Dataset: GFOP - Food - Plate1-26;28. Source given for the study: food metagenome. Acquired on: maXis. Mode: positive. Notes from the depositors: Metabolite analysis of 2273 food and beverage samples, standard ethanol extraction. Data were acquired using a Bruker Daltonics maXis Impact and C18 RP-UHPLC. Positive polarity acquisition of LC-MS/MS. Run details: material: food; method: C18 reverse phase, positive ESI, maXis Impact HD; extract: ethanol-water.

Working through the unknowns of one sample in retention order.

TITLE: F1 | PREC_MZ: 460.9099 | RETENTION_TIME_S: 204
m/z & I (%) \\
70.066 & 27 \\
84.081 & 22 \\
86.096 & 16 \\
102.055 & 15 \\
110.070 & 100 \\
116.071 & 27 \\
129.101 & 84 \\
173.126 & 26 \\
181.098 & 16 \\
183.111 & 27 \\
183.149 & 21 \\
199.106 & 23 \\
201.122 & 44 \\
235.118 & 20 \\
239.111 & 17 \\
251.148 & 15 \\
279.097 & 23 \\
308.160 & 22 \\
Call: By mass alone: 116.071 C5H10NO2+, 102.055 C4H8NO2+, 86.096 C5H12N+, 84.081 C5H10N+, 70.066 C4H8N+.

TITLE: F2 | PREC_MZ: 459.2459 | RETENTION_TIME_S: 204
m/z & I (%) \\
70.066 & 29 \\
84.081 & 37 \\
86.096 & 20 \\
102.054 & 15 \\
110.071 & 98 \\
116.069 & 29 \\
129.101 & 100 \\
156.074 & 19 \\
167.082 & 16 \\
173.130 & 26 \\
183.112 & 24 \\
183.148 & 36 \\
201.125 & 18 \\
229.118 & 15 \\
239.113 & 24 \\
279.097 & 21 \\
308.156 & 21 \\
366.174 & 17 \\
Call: By mass alone: 116.069 C5H10NO2+, 102.054 C4H8NO2+, 86.096 C5H12N+, 84.081 C5H10N+, 70.066 C4H8N+.

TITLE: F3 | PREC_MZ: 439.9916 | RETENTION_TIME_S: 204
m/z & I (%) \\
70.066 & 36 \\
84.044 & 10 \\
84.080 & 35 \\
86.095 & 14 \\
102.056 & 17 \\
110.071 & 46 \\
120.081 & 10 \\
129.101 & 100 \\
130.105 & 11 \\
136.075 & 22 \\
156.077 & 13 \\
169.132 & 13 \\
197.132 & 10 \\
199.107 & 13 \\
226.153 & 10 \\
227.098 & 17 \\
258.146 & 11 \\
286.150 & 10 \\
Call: By mass alone: 120.081 C8H10N+, 86.095 C5H12N+, 84.080 C5H10N+, 84.044 C4H6NO+, 70.066 C4H8N+.

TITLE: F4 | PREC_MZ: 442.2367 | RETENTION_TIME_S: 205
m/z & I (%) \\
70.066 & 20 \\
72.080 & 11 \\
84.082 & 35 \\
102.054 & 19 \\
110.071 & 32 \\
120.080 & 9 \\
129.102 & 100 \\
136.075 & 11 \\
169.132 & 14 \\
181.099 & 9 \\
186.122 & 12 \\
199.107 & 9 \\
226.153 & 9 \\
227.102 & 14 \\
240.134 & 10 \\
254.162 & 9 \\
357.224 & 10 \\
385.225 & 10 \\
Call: By mass alone: 120.080 C8H10N+, 102.054 C4H8NO2+, 84.082 C5H10N+, 72.080 C4H10N+. Tentative formulas, best first: C21H36N3O5S+ 0.09.

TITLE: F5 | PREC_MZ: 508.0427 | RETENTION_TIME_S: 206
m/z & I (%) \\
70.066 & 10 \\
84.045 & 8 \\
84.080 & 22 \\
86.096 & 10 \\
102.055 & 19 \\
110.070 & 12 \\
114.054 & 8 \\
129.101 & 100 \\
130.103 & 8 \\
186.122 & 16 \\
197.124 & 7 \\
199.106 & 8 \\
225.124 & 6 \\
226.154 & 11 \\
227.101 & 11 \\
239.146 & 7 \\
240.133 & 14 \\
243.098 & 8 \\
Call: By mass alone: 114.054 C5H8NO2+, 102.055 C4H8NO2+, 86.096 C5H12N+, 84.080 C5H10N+, 84.045 C4H6NO+, 70.066 C4H8N+.

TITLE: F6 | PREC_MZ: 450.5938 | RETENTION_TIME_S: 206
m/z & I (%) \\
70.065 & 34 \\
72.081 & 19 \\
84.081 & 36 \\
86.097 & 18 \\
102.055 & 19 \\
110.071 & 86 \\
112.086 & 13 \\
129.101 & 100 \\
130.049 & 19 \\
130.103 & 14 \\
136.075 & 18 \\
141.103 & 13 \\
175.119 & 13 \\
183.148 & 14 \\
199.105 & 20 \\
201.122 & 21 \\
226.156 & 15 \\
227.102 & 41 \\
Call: By mass alone: 102.055 C4H8NO2+, 86.097 C5H12N+, 84.081 C5H10N+, 72.081 C4H10N+, 70.065 C4H8N+.

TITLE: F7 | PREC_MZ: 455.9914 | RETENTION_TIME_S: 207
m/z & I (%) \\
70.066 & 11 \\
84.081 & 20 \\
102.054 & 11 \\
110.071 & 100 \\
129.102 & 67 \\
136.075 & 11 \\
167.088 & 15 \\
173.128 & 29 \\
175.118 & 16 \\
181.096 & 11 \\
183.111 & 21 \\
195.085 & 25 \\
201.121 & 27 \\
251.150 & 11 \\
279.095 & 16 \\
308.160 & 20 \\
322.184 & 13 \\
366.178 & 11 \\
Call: By mass alone: 102.054 C4H8NO2+, 84.081 C5H10N+, 70.066 C4H8N+.

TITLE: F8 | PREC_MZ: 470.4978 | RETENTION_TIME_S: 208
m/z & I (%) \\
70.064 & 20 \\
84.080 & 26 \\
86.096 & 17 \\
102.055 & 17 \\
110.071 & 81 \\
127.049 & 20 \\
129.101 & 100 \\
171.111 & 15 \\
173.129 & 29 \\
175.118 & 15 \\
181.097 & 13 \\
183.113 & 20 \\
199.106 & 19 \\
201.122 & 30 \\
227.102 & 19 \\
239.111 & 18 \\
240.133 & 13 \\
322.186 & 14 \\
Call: By mass alone: 102.055 C4H8NO2+, 86.096 C5H12N+, 84.080 C5H10N+, 70.064 C4H8N+.

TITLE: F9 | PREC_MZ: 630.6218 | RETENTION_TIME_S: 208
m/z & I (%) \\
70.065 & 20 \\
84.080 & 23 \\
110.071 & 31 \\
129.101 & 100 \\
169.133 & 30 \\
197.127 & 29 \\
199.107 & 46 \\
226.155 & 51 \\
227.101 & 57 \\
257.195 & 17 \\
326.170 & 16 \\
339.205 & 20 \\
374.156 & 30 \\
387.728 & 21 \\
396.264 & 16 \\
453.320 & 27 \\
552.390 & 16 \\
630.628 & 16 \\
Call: By mass alone: 84.080 C5H10N+, 70.065 C4H8N+.

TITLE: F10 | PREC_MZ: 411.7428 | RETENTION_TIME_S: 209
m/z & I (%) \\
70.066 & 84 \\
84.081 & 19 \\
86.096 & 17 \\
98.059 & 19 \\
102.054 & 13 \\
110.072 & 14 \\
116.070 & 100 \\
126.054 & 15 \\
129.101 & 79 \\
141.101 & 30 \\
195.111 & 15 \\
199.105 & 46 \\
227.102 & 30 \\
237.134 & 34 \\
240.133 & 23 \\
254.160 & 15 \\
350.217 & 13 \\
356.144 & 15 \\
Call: By mass alone: 116.070 C5H10NO2+, 102.054 C4H8NO2+, 86.096 C5H12N+, 84.081 C5H10N+, 70.066 C4H8N+.

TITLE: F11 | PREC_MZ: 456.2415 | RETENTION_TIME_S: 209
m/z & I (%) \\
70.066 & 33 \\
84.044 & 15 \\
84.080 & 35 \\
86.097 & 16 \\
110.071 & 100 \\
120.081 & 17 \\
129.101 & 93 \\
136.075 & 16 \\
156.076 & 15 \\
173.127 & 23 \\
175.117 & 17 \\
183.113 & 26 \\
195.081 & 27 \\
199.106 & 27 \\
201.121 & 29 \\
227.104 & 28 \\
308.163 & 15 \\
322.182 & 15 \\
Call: By mass alone: 86.097 C5H12N+, 84.080 C5H10N+, 84.044 C4H6NO+, 70.066 C4H8N+.

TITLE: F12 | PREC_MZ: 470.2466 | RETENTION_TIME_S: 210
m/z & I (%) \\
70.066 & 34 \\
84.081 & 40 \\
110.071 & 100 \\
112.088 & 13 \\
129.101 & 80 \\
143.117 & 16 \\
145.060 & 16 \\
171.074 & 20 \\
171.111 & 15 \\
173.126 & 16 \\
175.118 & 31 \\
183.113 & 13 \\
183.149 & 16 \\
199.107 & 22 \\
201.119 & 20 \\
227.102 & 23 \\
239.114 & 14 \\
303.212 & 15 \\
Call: By mass alone: 84.081 C5H10N+, 70.066 C4H8N+.

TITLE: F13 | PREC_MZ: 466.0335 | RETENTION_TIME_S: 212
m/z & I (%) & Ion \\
70.066 & 32 & C4H8N+ \\
84.081 & 39 & C5H10N+ \\
86.097 & 11 & C5H12N+ \\
110.071 & 55 & C5H8N3+ \\
129.101 & 100 &  \\
141.102 & 10 & C7H13N2O+ \\
159.089 & 9 &  \\
175.119 & 15 &  \\
183.148 & 15 & C10H19N2O+ \\
199.107 & 11 & C9H15N2O3+ \\
209.101 & 10 &  \\
211.143 & 9 & C11H19N2O2+ \\
215.137 & 13 & C10H19N2O3+ \\
226.154 & 14 &  \\
227.103 & 15 &  \\
240.132 & 11 & C11H18N3O3+ \\
251.149 & 12 &  \\
303.214 & 9 &  \\
Call: Tentative composition C16H21ClN3O5S3+.
Ranked candidates for C16H20ClN3O5S3 [M+H]+: 0.23 CS(=O)(=O)c1nc(S(=O)(=O)c2ccc(Cl)cc2)c(N2CCN(CCO)CC2)s1; 0.05 CS(=O)(=O)c1nc(S(=O)(=O)c2ccc(Cl)cc2)c(NCCN2CCOCC2)s1; 0.72 none of these

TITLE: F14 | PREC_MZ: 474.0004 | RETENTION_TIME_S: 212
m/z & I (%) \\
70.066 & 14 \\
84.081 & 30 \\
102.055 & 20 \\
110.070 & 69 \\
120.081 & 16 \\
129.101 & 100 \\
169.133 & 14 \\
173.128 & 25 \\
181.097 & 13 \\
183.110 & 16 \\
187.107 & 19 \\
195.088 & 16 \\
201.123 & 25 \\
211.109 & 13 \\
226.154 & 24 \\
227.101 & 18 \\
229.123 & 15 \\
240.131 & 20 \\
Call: By mass alone: 169.133 C9H17N2O+, 120.081 C8H10N+, 102.055 C4H8NO2+, 84.081 C5H10N+.

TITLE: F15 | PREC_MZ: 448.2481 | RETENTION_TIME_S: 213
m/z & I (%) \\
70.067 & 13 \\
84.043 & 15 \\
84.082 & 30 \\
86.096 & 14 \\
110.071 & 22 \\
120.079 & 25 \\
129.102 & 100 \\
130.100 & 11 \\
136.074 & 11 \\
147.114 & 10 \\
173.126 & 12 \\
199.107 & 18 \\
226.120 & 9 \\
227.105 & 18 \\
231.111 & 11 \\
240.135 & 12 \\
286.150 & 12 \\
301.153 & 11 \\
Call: By mass alone: 86.096 C5H12N+, 84.082 C5H10N+.

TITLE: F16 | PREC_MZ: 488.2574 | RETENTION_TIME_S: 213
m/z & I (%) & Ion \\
70.066 & 27 & C4H8N+ \\
84.080 & 35 & C5H10N+ \\
86.096 & 30 & C5H12N+ \\
102.054 & 12 & C4H8NO2+ \\
110.070 & 29 & C5H8N3+ \\
129.101 & 100 &  \\
171.113 & 14 &  \\
173.128 & 12 & C8H17N2O2+ \\
183.147 & 31 &  \\
199.109 & 13 &  \\
201.121 & 13 &  \\
207.124 & 16 &  \\
215.137 & 43 &  \\
226.120 & 22 &  \\
235.118 & 34 &  \\
244.129 & 13 & C10H18N3O4+ \\
449.214 & 13 &  \\
454.268 & 14 &  \\
Call: Tentative composition C21H38N5O6S+. This spectrum alone may not be enough to confirm it.

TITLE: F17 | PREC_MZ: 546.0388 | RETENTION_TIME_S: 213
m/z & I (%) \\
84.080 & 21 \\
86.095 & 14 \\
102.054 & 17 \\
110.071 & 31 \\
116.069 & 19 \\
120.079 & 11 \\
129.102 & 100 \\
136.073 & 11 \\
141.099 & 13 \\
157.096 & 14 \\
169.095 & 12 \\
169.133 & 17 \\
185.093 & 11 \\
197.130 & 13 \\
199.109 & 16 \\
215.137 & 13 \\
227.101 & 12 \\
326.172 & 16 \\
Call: By mass alone: 116.069 C5H10NO2+, 102.054 C4H8NO2+, 86.095 C5H12N+, 84.080 C5H10N+.

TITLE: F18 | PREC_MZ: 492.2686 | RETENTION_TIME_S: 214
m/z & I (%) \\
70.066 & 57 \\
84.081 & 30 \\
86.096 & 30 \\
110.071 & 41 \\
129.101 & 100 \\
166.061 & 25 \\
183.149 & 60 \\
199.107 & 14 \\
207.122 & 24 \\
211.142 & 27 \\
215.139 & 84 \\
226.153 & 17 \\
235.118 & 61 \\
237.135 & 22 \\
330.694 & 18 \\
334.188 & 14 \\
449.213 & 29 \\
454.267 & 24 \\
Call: By mass alone: 86.096 C5H12N+, 84.081 C5H10N+.

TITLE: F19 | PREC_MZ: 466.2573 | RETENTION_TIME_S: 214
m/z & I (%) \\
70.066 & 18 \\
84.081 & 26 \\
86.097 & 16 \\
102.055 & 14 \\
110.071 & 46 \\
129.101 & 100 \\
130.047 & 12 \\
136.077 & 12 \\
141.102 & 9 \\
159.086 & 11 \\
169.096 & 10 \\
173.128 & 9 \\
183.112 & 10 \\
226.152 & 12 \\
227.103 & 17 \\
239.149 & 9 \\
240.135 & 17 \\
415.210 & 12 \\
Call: By mass alone: 102.055 C4H8NO2+, 84.081 C5H10N+, 70.066 C4H8N+.

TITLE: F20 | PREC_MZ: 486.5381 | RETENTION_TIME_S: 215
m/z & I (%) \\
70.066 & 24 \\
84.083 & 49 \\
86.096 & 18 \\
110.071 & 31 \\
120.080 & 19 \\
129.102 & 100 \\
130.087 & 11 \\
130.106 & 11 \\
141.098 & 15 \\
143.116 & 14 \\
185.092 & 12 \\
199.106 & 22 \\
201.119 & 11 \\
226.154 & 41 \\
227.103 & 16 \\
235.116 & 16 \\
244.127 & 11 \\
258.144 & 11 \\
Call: By mass alone: 120.080 C8H10N+, 86.096 C5H12N+, 70.066 C4H8N+.

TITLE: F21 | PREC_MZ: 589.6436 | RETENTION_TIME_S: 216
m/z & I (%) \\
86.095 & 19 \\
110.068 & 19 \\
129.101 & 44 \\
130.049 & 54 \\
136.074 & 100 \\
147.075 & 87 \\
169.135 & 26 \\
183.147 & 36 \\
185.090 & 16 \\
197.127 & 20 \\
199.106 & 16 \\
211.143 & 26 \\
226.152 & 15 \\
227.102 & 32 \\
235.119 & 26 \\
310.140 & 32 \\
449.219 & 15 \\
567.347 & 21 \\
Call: By mass alone: 147.075 C5H11N2O3+, 86.095 C5H12N+.

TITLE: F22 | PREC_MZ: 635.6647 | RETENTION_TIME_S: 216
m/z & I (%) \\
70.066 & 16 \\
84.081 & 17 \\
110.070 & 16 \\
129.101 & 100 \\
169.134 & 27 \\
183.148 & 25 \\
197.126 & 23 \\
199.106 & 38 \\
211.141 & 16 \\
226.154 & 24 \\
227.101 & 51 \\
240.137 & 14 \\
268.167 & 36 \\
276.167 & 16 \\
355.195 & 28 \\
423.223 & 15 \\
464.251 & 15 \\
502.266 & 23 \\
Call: By mass alone: 169.134 C9H17N2O+, 84.081 C5H10N+.

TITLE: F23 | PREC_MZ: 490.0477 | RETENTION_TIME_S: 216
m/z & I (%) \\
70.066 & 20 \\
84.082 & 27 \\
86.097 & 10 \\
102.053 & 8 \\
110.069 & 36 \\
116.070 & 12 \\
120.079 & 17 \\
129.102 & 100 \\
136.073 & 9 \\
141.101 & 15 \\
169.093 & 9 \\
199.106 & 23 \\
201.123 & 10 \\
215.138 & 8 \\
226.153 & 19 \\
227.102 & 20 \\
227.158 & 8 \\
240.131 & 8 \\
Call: By mass alone: 116.070 C5H10NO2+, 86.097 C5H12N+, 84.082 C5H10N+, 70.066 C4H8N+.

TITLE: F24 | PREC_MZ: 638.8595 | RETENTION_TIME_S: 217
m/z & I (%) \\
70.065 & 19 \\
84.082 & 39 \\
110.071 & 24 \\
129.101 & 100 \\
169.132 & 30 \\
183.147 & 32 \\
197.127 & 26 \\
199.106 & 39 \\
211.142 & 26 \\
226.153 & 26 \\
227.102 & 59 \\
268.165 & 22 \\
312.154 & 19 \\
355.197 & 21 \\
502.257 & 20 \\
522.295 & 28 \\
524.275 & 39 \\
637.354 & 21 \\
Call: By mass alone: 84.082 C5H10N+, 70.065 C4H8N+.

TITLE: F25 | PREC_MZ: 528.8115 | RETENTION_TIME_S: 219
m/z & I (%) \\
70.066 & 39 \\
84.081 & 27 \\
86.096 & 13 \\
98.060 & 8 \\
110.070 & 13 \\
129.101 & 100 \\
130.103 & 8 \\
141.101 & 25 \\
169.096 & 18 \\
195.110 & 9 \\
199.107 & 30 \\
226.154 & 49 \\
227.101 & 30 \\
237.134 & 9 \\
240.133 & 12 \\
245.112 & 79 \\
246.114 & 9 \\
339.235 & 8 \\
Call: By mass alone: 98.060 C5H8NO+, 86.096 C5H12N+, 84.081 C5H10N+, 70.066 C4H8N+.
